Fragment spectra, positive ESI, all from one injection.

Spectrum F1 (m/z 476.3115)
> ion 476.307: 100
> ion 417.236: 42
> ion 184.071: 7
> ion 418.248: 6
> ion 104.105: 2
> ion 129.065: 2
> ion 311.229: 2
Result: A weak lead: LPC O-14:0, C22H48NO6P, [M+Na]+. Retention 76 s.
Peak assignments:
- m/z 104.105 C5H14NO+
- m/z 417.236 C19H39NaO6P+ (loss of C3H9N)
- m/z 476.307 precursor

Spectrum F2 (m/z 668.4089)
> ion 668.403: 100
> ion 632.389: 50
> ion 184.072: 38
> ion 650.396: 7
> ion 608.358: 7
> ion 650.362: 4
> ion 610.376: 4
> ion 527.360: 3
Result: Losses from the precursor: 2 H2O to 632.389. Formula candidates: C32H63NO11P+ 0.67; C37H59NNaO8+ 0.23. Top candidate: [M+H]+ of C32H62NO11P. If C32H63NO11P+: assigned ions: 650.396 C32H61NO10P+, 632.389 C32H59NO9P+, 610.376 C29H57NO10P+, 608.358 C29H55NO10P+, 527.360 C29H51O8+. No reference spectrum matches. Retention 82 s.

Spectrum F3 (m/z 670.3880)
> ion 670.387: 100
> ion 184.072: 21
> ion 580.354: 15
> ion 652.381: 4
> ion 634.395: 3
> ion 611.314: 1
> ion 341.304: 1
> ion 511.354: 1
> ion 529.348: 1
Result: Losses from the precursor: H2O to 652.381. Formula candidates: C36H57NNaO9+ 0.34. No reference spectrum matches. Retention 82 s.

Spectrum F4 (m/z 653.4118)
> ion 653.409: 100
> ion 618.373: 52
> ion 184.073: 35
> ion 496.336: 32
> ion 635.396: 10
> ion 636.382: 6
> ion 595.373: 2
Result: Tentative composition C31H62N2O10P+. Retention 105 s.
Peak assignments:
- m/z 595.373 C28H56N2O9P+ (loss of C3H6O)
- m/z 618.373 C31H57NO9P+ (loss of H2O + NH3)
- m/z 635.396 C31H60N2O9P+ (loss of H2O)
- m/z 636.382 C31H59NO10P+ (loss of NH3)
- m/z 653.409 precursor

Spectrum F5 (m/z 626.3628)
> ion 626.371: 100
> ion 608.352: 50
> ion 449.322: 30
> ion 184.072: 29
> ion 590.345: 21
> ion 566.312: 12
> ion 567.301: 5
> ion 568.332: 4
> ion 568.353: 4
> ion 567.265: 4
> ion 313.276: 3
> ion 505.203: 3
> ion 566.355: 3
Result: Losses from the precursor: H2O to 608.352, 2 H2O to 590.345. Formula: undetermined. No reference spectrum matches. Retention 87 s.

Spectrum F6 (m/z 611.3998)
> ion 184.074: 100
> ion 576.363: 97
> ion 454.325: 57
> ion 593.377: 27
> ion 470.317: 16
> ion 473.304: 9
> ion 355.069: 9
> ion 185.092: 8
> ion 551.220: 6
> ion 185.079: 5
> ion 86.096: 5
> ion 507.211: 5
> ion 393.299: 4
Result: Losses from the precursor: H2O + NH3 to 576.363. Low-mass fragments fit 86.096 C5H12N+. Formula: undetermined. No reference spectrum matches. Retention 84 s.

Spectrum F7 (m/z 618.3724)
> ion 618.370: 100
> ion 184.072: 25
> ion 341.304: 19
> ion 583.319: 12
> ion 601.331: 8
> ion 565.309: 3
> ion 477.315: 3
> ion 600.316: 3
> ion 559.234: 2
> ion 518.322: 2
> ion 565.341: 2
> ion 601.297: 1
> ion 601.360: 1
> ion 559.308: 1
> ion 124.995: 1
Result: Tentative composition C31H57NO9P+. Retention 89 s.
Peak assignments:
- m/z 341.304 C21H41O3+
- m/z 477.315 C28H46O4P+
- m/z 518.322 C26H49NO7P+
- m/z 618.370 precursor

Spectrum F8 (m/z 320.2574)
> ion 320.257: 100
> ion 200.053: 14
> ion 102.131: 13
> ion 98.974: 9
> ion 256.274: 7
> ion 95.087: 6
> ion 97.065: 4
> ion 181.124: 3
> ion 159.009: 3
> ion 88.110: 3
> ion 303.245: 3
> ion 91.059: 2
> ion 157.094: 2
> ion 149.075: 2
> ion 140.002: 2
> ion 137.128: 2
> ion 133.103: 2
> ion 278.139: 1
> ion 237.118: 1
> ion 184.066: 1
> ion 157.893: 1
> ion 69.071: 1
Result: Tentative composition C20H34NO2+. A better scan would help confirm this. Retention 83 s.

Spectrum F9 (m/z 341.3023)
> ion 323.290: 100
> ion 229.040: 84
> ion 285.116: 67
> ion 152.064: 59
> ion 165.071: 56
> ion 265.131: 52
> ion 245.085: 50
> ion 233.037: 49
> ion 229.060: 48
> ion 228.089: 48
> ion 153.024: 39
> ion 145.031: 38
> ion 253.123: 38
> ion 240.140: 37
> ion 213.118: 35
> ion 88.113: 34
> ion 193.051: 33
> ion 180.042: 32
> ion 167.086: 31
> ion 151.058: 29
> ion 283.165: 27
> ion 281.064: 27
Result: Low-mass fragments fit 88.113 C5H14N+. Formula: undetermined. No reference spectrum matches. Retention 83 s.

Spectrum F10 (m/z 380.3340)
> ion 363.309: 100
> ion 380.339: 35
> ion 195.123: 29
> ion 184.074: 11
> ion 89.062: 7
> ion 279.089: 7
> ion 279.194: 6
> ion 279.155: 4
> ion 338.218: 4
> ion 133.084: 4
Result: Losses from the precursor: NH3 to 363.309. Formula: undetermined. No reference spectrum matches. Retention 86 s.

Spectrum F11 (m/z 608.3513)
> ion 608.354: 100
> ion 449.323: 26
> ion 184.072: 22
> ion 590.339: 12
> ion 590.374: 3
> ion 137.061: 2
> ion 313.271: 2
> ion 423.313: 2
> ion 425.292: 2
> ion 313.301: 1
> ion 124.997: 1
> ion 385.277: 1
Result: Formula candidates: C31H50N3O9+ 0.15. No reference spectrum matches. Retention 89 s.

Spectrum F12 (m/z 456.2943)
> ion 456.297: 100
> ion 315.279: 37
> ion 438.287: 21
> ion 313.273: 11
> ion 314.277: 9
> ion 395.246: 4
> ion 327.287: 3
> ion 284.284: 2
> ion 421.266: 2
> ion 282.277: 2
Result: Losses from the precursor: H2O to 438.287, C2H8NO4P to 315.279. Formula: undetermined. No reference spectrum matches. Retention 99 s.

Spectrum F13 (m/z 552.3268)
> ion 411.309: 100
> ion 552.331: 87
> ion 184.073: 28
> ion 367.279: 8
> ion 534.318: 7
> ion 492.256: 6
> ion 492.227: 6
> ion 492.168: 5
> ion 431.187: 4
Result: Tentative composition C26H51NO9P+. Retention 110 s.
Peak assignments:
- m/z 411.309 C24H43O5+
- m/z 534.318 C26H49NO8P+ (loss of H2O)
- m/z 552.331 precursor

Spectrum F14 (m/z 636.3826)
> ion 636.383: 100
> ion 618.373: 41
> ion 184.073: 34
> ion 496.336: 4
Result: Tentative composition C31H59NO10P+. Retention 89 s.
Peak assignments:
- m/z 496.336 C24H51NO7P+
- m/z 618.373 C31H57NO9P+ (loss of H2O)
- m/z 636.383 precursor

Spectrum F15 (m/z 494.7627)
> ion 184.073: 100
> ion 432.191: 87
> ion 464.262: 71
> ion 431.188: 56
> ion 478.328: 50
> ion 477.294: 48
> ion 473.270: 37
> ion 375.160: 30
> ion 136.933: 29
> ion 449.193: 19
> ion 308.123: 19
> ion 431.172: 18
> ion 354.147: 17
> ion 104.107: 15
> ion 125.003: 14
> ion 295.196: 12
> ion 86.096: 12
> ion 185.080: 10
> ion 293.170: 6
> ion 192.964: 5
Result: Low-mass fragments fit 104.107 C5H14NO+, 86.096 C5H12N+. Formula: undetermined. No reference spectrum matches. Retention 96 s.

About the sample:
Species: Mus musculus
Sample: genotype: db/m; material: kidney; enos background: +/+; health: control
Project: Metabolomics Workbench ST000672 - GNPS - Diabetic Microvascular Plasma/Tissue Comparison (part II)
Repository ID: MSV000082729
